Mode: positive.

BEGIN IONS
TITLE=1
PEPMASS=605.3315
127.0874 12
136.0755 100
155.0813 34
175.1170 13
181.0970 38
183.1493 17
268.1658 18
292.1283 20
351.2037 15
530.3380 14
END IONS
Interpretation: Small ions: 155.0813 C7H11N2O2+, 136.0755 C8H10NO+. Often a marker: 136.0755 (tyrosine immonium); isomers are possible. It comes off at 249 s.

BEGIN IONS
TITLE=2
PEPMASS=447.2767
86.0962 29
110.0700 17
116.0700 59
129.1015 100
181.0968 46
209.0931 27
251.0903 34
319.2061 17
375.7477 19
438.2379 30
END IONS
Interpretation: Small ions: 116.0700 C5H10NO2+, 86.0962 C5H12N+. Often a marker: 86.0962 (leucine or isoleucine immonium); isomers are possible. It comes off at 205 s.

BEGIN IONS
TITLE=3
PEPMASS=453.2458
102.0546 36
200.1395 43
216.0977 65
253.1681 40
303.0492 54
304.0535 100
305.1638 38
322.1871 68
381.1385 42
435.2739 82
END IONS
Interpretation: Small ions: 102.0546 C4H8NO2+. It comes off at 241 s.

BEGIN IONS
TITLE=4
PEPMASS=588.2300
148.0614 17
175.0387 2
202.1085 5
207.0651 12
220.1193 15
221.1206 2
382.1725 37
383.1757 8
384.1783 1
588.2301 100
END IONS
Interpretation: Ion formula probably C27H34N5O10+. Confidence 0.54. It comes off at 207 s.
Peak assignments: 148.0614: C6H6N5+ | 175.0387: C10H7O3+ | 202.1085: C10H12N5+ | 207.0651: C11H11O4+ | 220.1193: C10H14N5O+ | 382.1725: C16H24N5O6+ | 588.2301: precursor
Chance of each structure for C27H33N5O10 [M+H]+: COc1cc(C=CC(=O)OCC2OC(OCC(C)=CCNc3ncnc4nc[nH]c34)C(O)C(O)C2O)cc(OC)c1O (in silico): 0.10 | something else: 0.90

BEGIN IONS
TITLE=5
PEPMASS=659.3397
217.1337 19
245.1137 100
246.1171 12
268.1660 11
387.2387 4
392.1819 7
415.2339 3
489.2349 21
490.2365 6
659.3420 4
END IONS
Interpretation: [M+H]+ of C32H46N6O9; probably CC(NC(=O)C(N)C(C)C)C(=O)N1CCCC1C(=O)NC(Cc1ccccc1)C(=O)N1CCCC1C(=O)NC(CCC(=O)O)C(=O)O or a near isomer. Class: Carboxylic acids and derivatives. Confidence 0.80. It comes off at 222 s.
Peak assignments: 217.1337: C13H17N2O+ | 268.1660: C13H22N3O3+ | 392.1819: C19H26N3O6+ | 489.2349: C24H33N4O7+ | 659.3420: precursor
Chance of each structure for C32H46N6O9 [M+H]+: CC(NC(=O)C(N)C(C)C)C(=O)N1CCCC1C(=O)NC(Cc1ccccc1)C(=O)N1CCCC1C(=O)NC(CCC(=O)O)C(=O)O: 0.80 | something else: 0.20

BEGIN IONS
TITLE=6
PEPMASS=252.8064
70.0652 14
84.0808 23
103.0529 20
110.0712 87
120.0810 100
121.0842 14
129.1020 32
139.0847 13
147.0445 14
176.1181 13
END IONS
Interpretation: Unknown. It comes off at 195 s.

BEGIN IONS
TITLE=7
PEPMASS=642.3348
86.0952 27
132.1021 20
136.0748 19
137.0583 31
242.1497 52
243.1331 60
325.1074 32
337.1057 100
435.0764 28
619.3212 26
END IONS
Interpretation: Small ions: 132.1021 C6H14NO2+. It comes off at 255 s.

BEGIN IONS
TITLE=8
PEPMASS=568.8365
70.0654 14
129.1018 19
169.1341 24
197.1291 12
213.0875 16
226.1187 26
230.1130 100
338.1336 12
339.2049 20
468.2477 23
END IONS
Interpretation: Small ions: 129.1018 C6H13N2O+, 70.0654 C4H8N+. It comes off at 235 s.

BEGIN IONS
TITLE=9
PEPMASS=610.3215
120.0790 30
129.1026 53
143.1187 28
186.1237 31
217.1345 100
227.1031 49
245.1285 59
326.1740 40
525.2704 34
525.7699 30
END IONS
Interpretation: Small ions: 129.1026 C6H13N2O+. It comes off at 253 s.

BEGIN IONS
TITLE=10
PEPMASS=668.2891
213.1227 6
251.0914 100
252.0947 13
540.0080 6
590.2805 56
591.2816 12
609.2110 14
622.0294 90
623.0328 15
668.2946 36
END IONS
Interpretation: Ion formula probably C32H46NO14+. It comes off at 198 s.

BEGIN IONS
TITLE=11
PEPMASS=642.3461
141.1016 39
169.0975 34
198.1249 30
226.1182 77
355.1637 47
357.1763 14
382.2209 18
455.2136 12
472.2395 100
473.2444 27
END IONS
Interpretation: Small ions: 169.0975 C8H13N2O2+. It comes off at 211 s.

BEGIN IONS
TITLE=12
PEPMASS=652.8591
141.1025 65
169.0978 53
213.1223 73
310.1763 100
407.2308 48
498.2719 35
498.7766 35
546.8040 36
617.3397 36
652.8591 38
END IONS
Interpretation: Small ions: 141.1025 C7H13N2O+. It comes off at 196 s.

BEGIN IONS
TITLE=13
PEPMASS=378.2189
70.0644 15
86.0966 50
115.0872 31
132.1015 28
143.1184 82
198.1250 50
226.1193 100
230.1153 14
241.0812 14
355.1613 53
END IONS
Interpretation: Small ions: 143.1184 C7H15N2O+, 132.1015 C6H14NO2+, 86.0966 C5H12N+. Often a marker: 86.0966 (leucine or isoleucine immonium); isomers are possible. It comes off at 240 s.

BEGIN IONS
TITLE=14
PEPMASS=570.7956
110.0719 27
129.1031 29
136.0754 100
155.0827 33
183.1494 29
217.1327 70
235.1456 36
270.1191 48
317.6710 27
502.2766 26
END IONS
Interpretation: Small ions: 136.0754 C8H10NO+. Often a marker: 136.0754 (tyrosine immonium); isomers are possible. It comes off at 238 s.

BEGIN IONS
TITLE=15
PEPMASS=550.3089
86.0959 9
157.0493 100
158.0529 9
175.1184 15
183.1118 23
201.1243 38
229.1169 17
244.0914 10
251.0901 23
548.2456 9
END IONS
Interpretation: Small ions: 157.0493 C7H9O4+, 86.0959 C5H12N+. It comes off at 228 s.

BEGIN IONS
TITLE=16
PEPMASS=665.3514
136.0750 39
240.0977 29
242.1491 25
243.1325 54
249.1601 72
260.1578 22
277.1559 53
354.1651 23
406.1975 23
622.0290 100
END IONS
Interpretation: C31H49N6O10+; most likely C31H48N6O10 as [M+H]+. No structure assigned. Class: Carboxylic acids and derivatives. Confidence 0.98. It comes off at 225 s.
Peak assignments: 136.0750: C8H10NO+ | 240.0977: C10H14N3O4+ | 242.1491: C11H20N3O3+ | 243.1325: C9H17N5O3+• | 249.1601: C14H21N2O2+ | 354.1651: C16H24N3O6+ | 406.1975: C20H28N3O6+
Chance of each structure for C31H48N6O10 [M+H]+: CC(C)CC(NC(=O)C(CCC(N)=O)NC(=O)C(CCC(=O)O)NC(=O)C(CC(C)C)NC(=O)C(N)Cc1ccc(O)cc1)C(=O)O (in silico): 0.07 | CCC(C)C(NC(=O)C(CCC(N)=O)NC(=O)C(CCC(=O)O)NC(=O)C(CC(C)C)NC(=O)C(N)Cc1ccc(O)cc1)C(=O)O (in silico): 0.04 | CCC(C)C(NC(=O)C(N)Cc1ccc(O)cc1)C(=O)NC(CCC(=O)O)C(=O)NC(CCC(N)=O)C(=O)NC(CC(C)C)C(=O)O (in silico): 0.03 | something else: 0.86

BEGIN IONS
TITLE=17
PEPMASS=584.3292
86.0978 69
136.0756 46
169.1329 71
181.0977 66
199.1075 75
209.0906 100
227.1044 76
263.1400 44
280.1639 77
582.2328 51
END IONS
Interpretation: Small ions: 136.0756 C8H10NO+. Often a marker: 136.0756 (tyrosine immonium); isomers are possible. It comes off at 249 s.

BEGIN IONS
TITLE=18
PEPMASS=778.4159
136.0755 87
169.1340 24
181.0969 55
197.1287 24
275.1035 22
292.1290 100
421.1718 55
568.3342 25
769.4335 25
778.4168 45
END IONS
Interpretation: Small ions: 169.1340 C9H17N2O+, 136.0755 C8H10NO+. Often a marker: 136.0755 (tyrosine immonium); isomers are possible. It comes off at 257 s.

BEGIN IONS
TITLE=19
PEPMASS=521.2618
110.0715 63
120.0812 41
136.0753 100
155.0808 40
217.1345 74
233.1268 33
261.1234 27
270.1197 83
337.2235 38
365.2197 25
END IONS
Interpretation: Small ions: 136.0753 C8H10NO+, 120.0812 C8H10N+, 110.0715 C5H8N3+. Often a marker: 136.0753 (tyrosine immonium), 120.0812 (phenylalanine immonium), 110.0715 (histidine immonium); isomers are possible. It comes off at 229 s.

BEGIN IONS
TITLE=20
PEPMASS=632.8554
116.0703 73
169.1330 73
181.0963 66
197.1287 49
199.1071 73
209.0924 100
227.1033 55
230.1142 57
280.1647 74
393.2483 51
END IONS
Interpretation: Small ions: 116.0703 C5H10NO2+. It comes off at 254 s.

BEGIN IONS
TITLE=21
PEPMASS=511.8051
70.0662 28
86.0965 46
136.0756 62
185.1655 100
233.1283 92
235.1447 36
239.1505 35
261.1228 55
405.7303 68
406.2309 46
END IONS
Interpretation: Small ions: 136.0756 C8H10NO+, 86.0965 C5H12N+. Often a marker: 136.0756 (tyrosine immonium), 86.0965 (leucine or isoleucine immonium); isomers are possible. It comes off at 256 s.

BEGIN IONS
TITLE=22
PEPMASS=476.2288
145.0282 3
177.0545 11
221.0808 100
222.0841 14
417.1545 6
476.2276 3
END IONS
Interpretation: Ion formula probably C25H34NO8+. Confidence 0.62. It comes off at 202 s.
Peak assignments: 177.0545: C10H9O3+ | 221.0808: C12H13O4+ | 417.1545: C22H25O8+ (loss of C3H9N) | 476.2276: precursor

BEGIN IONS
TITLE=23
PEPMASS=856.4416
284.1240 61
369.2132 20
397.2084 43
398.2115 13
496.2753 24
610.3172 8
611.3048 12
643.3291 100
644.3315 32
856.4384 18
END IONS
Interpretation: C37H62N9O14+; most likely C37H61N9O14 as [M+H]+. No structure assigned. Class: Carboxylic acids and derivatives. Confidence 0.84. It comes off at 216 s.
Peak assignments: 284.1240: C12H18N3O5+ | 643.3291: C28H47N6O11+ | 856.4384: precursor
Chance of each structure for C37H61N9O14 [M+H]+: CCC(C)C(NC(=O)C(CCC(=O)O)NC(=O)CNC(=O)C1CCCN1C(=O)C(NC(=O)C(N)CC(N)=O)C(C)C)C(=O)NC(C(=O)NC(CCC(=O)O)C(=O)O)C(C)C (in silico): 0.07 | CC(C)CC(NC(=O)C(CCC(=O)O)NC(=O)CNC(=O)C1CCCN1C(=O)C(NC(=O)C(N)CC(N)=O)C(C)C)C(=O)NC(C(=O)NC(CCC(=O)O)C(=O)O)C(C)C (in silico): 0.04 | something else: 0.89

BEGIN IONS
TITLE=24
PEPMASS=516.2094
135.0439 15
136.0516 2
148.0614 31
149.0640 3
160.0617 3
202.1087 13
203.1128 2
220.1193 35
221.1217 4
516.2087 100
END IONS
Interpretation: Small ions: 160.0617 C7H6N5+, 148.0614 C6H6N5+. It comes off at 209 s.

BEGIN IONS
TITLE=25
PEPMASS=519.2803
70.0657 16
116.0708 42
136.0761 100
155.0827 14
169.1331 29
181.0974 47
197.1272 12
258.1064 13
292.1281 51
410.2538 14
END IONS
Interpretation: Small ions: 169.1331 C9H17N2O+, 136.0761 C8H10NO+, 116.0708 C5H10NO2+. Often a marker: 136.0761 (tyrosine immonium); isomers are possible. It comes off at 258 s.

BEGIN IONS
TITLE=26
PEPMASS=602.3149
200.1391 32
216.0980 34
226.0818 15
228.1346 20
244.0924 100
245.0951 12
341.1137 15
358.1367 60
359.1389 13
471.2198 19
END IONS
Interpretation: Tentatively CC(C)CC(NC(=O)C(CC(C)C)NC(=O)C(CC(N)=O)NC(=O)C(CCC(=O)O)NC(=O)C(N)CC(N)=O)C(=O)O or a related isomer (C25H43N7O10, [M+H]+). Confidence 0.52. It comes off at 217 s.
Peak assignments: 200.1391: C9H18N3O2+ | 216.0980: C8H14N3O4+ | 226.0818: C9H12N3O4+ | 228.1346: C10H18N3O3+ | 244.0924: C9H14N3O5+ | 471.2198: C19H31N6O8+
Chance of each structure for C25H43N7O10 [M+H]+: CC(C)CC(NC(=O)C(CC(C)C)NC(=O)C(CC(N)=O)NC(=O)C(CCC(=O)O)NC(=O)C(N)CC(N)=O)C(=O)O: 0.17 | CCC(C)C(NC(=O)C(CC(N)=O)NC(=O)C(CCC(=O)O)NC(=O)C(N)CC(N)=O)C(=O)NC(CC(C)C)C(=O)O (in silico): 0.03 | something else: 0.80

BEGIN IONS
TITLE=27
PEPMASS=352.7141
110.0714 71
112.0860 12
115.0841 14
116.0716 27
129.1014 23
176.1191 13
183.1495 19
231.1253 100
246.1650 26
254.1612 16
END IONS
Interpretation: Small ions: 110.0714 C5H8N3+. Often a marker: 110.0714 (histidine immonium); isomers are possible. It comes off at 213 s.

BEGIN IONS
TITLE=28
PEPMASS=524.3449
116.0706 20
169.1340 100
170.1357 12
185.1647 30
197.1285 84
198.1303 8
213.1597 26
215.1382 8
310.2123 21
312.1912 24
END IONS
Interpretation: Tentatively CC(C)CC(NC(=O)C(N)C(C)C)C(=O)N1CCCC1C(=O)NC(C(=O)N1CCCC1C(=O)O)C(C)C or a related isomer (C26H45N5O6, [M+H]+). Class: Polypeptides. Confidence 0.58. It comes off at 233 s.
Peak assignments: 116.0706: C5H10NO2+ | 169.1340: C9H17N2O+ | 185.1647: C10H21N2O+ | 197.1285: C10H17N2O2+ | 213.1597: C11H21N2O2+ | 215.1382: C10H19N2O3+ | 310.2123: C16H28N3O3+ | 312.1912: C15H26N3O4+
Chance of each structure for C26H45N5O6 [M+H]+: CC(C)CC(NC(=O)C(N)C(C)C)C(=O)N1CCCC1C(=O)NC(C(=O)N1CCCC1C(=O)O)C(C)C: 0.58 | CCC(C)C(NC(=O)C(N)C(C)C)C(=O)N1CCCC1C(=O)NC(C(=O)N1CCCC1C(=O)O)C(C)C (in silico): 0.03 | something else: 0.39

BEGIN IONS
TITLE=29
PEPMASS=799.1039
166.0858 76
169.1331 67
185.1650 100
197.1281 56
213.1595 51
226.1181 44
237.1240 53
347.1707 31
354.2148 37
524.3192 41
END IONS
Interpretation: Small ions: 169.1331 C9H17N2O+. It comes off at 256 s.

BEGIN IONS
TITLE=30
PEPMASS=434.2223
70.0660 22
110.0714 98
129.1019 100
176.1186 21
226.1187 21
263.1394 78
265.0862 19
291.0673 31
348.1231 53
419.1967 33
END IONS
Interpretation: Small ions: 129.1019 C6H13N2O+, 110.0714 C5H8N3+. Often a marker: 110.0714 (histidine immonium); isomers are possible. It comes off at 215 s.

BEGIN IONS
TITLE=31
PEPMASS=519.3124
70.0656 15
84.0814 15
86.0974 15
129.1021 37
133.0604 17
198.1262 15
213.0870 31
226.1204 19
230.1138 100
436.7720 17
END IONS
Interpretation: Small ions: 129.1021 C6H13N2O+, 70.0656 C4H8N+. It comes off at 226 s.

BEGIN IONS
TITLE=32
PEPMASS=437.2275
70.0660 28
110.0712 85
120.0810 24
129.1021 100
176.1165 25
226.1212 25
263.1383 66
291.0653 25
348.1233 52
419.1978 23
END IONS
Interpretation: C25H30N3O4+; most likely C25H29N3O4 as [M+H]+. No structure assigned. What was isolated is the M+1 isotope of that ion. Confidence 0.72. It comes off at 215 s.

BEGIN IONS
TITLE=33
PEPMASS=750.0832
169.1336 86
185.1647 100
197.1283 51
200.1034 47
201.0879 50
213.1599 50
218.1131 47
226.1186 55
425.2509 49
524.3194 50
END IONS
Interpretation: Small ions: 169.1336 C9H17N2O+. It comes off at 238 s.

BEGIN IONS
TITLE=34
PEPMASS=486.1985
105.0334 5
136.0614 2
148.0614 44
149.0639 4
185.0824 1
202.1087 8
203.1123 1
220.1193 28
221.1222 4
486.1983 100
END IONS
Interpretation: Ion formula probably C23H28N5O7+. Confidence 0.90. It comes off at 198 s.
Peak assignments: 105.0334: C7H5O+ | 136.0614: C5H6N5+ | 148.0614: C6H6N5+ | 202.1087: C10H12N5+ | 220.1193: C10H14N5O+ | 486.1983: precursor

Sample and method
Source given for the study: food metagenome
Mass spectrometer: maXis
Sample metadata: extract: ethanol; material: uncured jalapenocheddar beef and pork bratwurst uncooked; method: C18 RP-UHPLC, positive polarity, Bruker maXis Impact
Data set: GFOP - Food - Plate5 meat
Accession: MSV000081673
